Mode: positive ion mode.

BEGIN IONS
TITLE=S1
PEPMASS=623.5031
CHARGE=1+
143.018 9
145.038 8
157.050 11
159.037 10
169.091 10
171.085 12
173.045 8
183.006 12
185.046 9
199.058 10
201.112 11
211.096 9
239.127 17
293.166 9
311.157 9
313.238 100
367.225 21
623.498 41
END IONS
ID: Likely formula C41H68O5 ([M+H-H2O]+, ion C41H67O4+). A better scan would help confirm this. tR 14.6 min.
Peaks:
  623.498 C41H67O4+ (precursor)
  313.238 C18H33O4+
  239.127 C13H19O4+
  211.096 C11H15O4+
  201.112 C10H17O4+
  157.050 C7H9O4+

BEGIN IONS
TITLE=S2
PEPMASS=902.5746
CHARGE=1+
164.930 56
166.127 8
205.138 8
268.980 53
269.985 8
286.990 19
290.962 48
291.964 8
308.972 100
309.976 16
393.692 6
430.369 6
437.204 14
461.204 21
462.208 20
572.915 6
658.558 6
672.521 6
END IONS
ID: The ion is C47H85NO13P+. Another ion of the same compound would help confirm this. tR 15.4 min.

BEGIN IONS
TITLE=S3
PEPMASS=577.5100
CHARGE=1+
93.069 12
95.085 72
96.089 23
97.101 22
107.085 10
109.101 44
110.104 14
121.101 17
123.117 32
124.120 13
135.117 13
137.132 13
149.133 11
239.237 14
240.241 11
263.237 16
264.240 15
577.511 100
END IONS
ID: Low-mass fragments fit 149.133 C11H17+, 137.132 C10H17+, 135.117 C10H15+, 123.117 C9H15+, 121.101 C9H13+, 109.101 C8H13+, 107.085 C8H11+, 97.101 C7H13+, 95.085 C7H11+, 93.069 C7H9+. No confident formula. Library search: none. tR 15.5 min.

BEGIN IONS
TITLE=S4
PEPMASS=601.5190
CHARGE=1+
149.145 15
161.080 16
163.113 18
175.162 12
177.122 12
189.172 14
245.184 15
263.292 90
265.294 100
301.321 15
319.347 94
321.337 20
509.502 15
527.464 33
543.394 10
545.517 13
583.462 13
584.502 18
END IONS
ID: Ion formula probably C39H69O4+. A better scan would help confirm this. tR 15.7 min.

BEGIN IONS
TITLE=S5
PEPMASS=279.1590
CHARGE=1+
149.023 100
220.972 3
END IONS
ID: Likely formula C16H22O4 ([M+H]+, ion C16H23O4+). tR 13.9 min.
Possible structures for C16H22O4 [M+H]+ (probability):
  Dibutyl phthalate, CCCCOC(=O)c1ccccc1C(=O)OCCCC 0.27
  Diisobutyl phthalate, CC(C)COC(=O)c1ccccc1C(=O)OCC(C)C 0.07
  Octyl hydrogen phthalate, CCCCCCCCOC(=O)c1ccccc1C(=O)O 0.05
  something else 0.61
Peaks:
  149.023 C8H5O3+

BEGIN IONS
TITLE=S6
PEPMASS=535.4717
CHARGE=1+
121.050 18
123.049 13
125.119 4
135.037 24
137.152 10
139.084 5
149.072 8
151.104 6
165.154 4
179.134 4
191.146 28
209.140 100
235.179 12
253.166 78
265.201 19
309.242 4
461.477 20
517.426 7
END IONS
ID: The ion is C34H63O4+. A better scan would help confirm this. tR 13.8 min.

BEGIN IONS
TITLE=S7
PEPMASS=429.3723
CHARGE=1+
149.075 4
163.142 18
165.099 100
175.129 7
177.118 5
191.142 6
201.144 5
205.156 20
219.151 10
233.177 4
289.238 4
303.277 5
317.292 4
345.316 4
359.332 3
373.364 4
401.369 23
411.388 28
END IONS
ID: The ion is C29H49O2+. A better scan would help confirm this. Some main peaks are unassigned, so the spectrum may be mixed. tR 15.9 min.

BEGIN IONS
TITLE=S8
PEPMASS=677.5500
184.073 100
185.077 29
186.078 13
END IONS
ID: Reads as inorganic or metal-containing ion. A better scan would help confirm this. tR 16.0 min.

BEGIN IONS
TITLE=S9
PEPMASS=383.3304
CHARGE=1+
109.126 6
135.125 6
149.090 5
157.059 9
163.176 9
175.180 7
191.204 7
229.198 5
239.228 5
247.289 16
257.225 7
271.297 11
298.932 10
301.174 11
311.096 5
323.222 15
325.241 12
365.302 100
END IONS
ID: Ion formula probably C27H43O+. A better scan would help confirm this. Some main peaks are unassigned, so the spectrum may be mixed. tR 14.4 min.

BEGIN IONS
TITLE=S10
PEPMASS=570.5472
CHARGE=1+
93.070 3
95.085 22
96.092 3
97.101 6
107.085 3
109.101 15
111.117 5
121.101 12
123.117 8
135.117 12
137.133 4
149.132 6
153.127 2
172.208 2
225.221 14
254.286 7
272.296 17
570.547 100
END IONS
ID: Low-mass fragments fit 153.127 C10H17O+, 149.132 C11H17+, 137.133 C10H17+, 135.117 C10H15+, 123.117 C9H15+, 121.101 C9H13+, 111.117 C8H15+, 109.101 C8H13+, 107.085 C8H11+, 97.101 C7H13+, 95.085 C7H11+, 93.070 C7H9+. No confident formula. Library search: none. tR 15.7 min.

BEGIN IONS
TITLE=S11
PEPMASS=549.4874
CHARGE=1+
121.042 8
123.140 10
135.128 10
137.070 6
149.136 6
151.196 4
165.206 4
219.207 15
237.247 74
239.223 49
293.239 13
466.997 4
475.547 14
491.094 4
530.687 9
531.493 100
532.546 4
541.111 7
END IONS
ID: The ion is C35H65O4+. A better scan would help confirm this. Some main peaks are unassigned, so the spectrum may be mixed. tR 14.8 min.

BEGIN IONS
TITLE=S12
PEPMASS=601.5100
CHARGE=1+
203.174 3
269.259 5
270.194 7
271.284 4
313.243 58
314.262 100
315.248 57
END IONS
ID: Ion formula probably C39H67O4+. The selected precursor is its M+2 isotope peak. tR 15.1 min.

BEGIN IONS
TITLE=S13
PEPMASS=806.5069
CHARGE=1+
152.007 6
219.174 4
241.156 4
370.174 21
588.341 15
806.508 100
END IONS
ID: Tentatively CC(C)Cc1cc(Cn2c(=O)n(Cc3cc(CC(C)C)c(O)c(C(C)(C)C)c3)c(=O)n(Cc3cc(CC(C)C)c(O)c(C(C)(C)C)c3)c2=O)cc(C(C)(C)C)c1O or a related isomer (C48H69N3O6, [M+Na]+). tR 14.4 min.
Possible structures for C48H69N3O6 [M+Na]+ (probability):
  Irganox 3114, CC(C)(C)c1cc(Cn2c(=O)n(Cc3cc(C(C)(C)C)c(O)c(C(C)(C)C)c3)c(=O)n(Cc3cc(C(C)(C)C)c(O)c(C(C)(C)C)c3)c2=O)cc(C(C)(C)C)c1O 0.30
  CC(C)Cc1cc(Cn2c(=O)n(Cc3cc(CC(C)C)c(O)c(C(C)(C)C)c3)c(=O)n(Cc3cc(CC(C)C)c(O)c(C(C)(C)C)c3)c2=O)cc(C(C)(C)C)c1O 0.03
  something else 0.67
Peaks:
  806.508 C48H69N3NaO6+ (precursor)
  370.174 C18H25N3NaO4+
  241.156 C15H22NaO+
  219.174 C15H23O+
  152.007 C3H3N3NaO3+

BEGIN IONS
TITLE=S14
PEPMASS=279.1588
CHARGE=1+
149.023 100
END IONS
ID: Likely formula C16H22O4 ([M+H]+, ion C16H23O4+). tR 15.5 min.
Possible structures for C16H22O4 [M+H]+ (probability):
  Dibutyl phthalate, CCCCOC(=O)c1ccccc1C(=O)OCCCC 0.30
  Diisobutyl phthalate, CC(C)COC(=O)c1ccccc1C(=O)OCC(C)C 0.11
  MEHP, CCCCC(CC)COC(=O)c1ccccc1C(=O)O 0.07
  Octyl hydrogen phthalate, CCCCCCCCOC(=O)c1ccccc1C(=O)O 0.05
  something else 0.47
Peaks:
  149.023 C8H5O3+

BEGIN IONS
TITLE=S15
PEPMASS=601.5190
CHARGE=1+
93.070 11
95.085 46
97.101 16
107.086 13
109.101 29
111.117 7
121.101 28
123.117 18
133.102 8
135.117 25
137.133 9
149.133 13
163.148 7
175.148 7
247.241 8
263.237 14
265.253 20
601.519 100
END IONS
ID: Likely formula C39H70O5 ([M+H-H2O]+, ion C39H69O4+). tR 15.7 min.
Peaks:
  601.519 C39H69O4+ (precursor)
  265.253 C18H33O+
  263.237 C18H31O+
  247.241 C18H31+
  175.148 C13H19+
  163.148 C12H19+
  149.133 C11H17+
  137.133 C10H17+
  135.117 C10H15+
  133.102 C10H13+
  123.117 C9H15+
  121.101 C9H13+
  111.117 C8H15+
  109.101 C8H13+
  107.086 C8H11+
  97.101 C7H13+
  95.085 C7H11+
  93.070 C7H9+

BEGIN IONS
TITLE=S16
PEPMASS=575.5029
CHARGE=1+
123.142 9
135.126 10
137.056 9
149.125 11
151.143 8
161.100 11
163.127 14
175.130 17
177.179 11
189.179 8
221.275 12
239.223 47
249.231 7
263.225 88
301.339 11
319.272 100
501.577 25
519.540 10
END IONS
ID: Ion formula probably C37H67O4+. A better scan would help confirm this. Some main peaks are unassigned, so the spectrum may be mixed. tR 15.3 min.

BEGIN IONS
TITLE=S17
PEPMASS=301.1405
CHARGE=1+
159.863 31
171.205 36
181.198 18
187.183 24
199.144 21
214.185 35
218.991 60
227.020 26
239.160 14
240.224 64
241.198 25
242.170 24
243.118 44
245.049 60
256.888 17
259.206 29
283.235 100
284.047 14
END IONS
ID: Ion formula probably C16H22NaO4+. A better scan would help confirm this. Some main peaks are unassigned, so the spectrum may be mixed. tR 14.4 min.

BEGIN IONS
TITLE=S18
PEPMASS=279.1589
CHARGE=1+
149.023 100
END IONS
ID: Likely formula C16H22O4 ([M+H]+, ion C16H23O4+). tR 14.9 min.
Possible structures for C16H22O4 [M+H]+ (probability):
  Dibutyl phthalate, CCCCOC(=O)c1ccccc1C(=O)OCCCC 0.27
  Diisobutyl phthalate, CC(C)COC(=O)c1ccccc1C(=O)OCC(C)C 0.06
  Octyl hydrogen phthalate, CCCCCCCCOC(=O)c1ccccc1C(=O)O 0.06
  something else 0.61
Peaks:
  149.023 C8H5O3+

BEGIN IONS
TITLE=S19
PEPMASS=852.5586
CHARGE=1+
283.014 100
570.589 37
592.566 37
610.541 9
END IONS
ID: Ion formula probably C48H79NNaO10+. Another ion of the same compound would help confirm this. tR 15.8 min.
Peaks:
  610.541 C37H72NO5+

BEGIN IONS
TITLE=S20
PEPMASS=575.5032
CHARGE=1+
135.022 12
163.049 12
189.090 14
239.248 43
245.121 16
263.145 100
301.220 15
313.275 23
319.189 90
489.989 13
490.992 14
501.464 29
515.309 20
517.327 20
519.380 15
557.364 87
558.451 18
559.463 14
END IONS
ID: The ion is C37H67O4+. A better scan would help confirm this. tR 15.5 min.

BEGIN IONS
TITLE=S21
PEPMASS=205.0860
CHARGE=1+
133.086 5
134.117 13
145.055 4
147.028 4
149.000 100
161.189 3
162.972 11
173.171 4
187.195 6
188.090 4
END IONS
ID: Ion formula probably C12H13O3+. A better scan would help confirm this. Some main peaks are unassigned, so the spectrum may be mixed. tR 14.3 min.

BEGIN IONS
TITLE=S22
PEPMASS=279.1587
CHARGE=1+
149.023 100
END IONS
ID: Likely formula C16H22O4 ([M+H]+, ion C16H23O4+). tR 15.1 min.
Possible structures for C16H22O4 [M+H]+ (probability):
  Dibutyl phthalate, CCCCOC(=O)c1ccccc1C(=O)OCCCC 0.29
  Diisobutyl phthalate, CC(C)COC(=O)c1ccccc1C(=O)OCC(C)C 0.09
  Octyl hydrogen phthalate, CCCCCCCCOC(=O)c1ccccc1C(=O)O 0.06
  something else 0.56
Peaks:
  149.023 C8H5O3+

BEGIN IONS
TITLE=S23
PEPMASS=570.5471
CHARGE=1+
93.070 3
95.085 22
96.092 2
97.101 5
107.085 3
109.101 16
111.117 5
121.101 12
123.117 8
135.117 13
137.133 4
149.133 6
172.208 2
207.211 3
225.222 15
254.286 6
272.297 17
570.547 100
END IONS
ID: Low-mass fragments fit 149.133 C11H17+, 137.133 C10H17+, 135.117 C10H15+, 123.117 C9H15+, 121.101 C9H13+, 111.117 C8H15+, 109.101 C8H13+, 107.085 C8H11+, 97.101 C7H13+, 95.085 C7H11+, 93.070 C7H9+. No confident formula. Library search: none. tR 15.8 min.

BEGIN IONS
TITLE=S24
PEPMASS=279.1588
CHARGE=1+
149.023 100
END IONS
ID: Likely formula C16H22O4 ([M+H]+, ion C16H23O4+). tR 14.1 min.
Possible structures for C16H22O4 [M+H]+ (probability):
  Dibutyl phthalate, CCCCOC(=O)c1ccccc1C(=O)OCCCC 0.30
  Diisobutyl phthalate, CC(C)COC(=O)c1ccccc1C(=O)OCC(C)C 0.11
  MEHP, CCCCC(CC)COC(=O)c1ccccc1C(=O)O 0.07
  Octyl hydrogen phthalate, CCCCCCCCOC(=O)c1ccccc1C(=O)O 0.05
  something else 0.47
Peaks:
  149.023 C8H5O3+

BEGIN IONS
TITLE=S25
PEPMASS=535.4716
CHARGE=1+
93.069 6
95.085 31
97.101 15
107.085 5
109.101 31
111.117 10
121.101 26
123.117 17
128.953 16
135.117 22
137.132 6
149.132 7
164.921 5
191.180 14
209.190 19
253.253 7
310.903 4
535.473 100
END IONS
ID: Ion formula probably C34H63O4+. tR 14.0 min.
Peaks:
  535.473 C34H63O4+ (precursor)
  253.253 C17H33O+
  209.190 C14H25O+
  191.180 C14H23+
  149.132 C11H17+
  137.132 C10H17+
  135.117 C10H15+
  123.117 C9H15+
  121.101 C9H13+
  111.117 C8H15+
  109.101 C8H13+
  107.085 C8H11+
  97.101 C7H13+
  95.085 C7H11+
  93.069 C7H9+

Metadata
Organism: Homo sapiens
Instrument: LTQ Velos ETD
Preparation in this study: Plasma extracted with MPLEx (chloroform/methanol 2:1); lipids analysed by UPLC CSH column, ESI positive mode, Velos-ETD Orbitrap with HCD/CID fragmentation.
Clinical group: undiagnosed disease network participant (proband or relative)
Method: LC-MS/MS lipidomics, positive mode
Material: blood plasma
Study: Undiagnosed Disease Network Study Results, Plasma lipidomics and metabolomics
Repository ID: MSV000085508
